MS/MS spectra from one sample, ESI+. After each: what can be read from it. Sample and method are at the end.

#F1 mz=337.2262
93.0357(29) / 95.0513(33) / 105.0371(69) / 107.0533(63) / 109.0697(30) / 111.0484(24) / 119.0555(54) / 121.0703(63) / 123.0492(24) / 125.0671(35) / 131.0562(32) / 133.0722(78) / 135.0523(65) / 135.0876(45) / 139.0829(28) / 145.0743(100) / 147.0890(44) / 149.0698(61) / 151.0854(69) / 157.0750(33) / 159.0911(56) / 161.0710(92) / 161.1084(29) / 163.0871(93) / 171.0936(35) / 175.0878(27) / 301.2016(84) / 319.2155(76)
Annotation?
Precursor loses H2O to 319.2155. Formula: undetermined. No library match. Retention time: 2.2 min.

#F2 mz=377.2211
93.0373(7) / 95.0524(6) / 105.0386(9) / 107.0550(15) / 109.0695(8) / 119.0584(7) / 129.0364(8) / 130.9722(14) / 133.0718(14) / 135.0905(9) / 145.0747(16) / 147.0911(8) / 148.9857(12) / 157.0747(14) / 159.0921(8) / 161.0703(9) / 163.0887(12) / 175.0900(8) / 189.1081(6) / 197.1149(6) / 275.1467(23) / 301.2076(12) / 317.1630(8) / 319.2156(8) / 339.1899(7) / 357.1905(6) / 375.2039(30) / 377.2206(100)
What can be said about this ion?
Formula: undetermined. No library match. Retention time: 2.2 min.

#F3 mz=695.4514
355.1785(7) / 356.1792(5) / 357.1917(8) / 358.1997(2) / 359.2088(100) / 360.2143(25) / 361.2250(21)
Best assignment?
Formula candidates: C32H70N2NaO8P2+ (100% of fragment height). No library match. Retention time: 2.3 min.

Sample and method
Organism or sample type: Sarcophyton glaucum
Mass spectrometer: maXis
Strain: S. glaucum clade D
Latitude and longitude as deposited: 7.34 N, 134.43 E
Setting: Pinchers
Method: C18 reverse phase, ESI positive, maXis
Material: soft coral crude extract
Extract: dichloromethane-methanol (1:1)
Data set: Sarcophyton coral samples from Palau
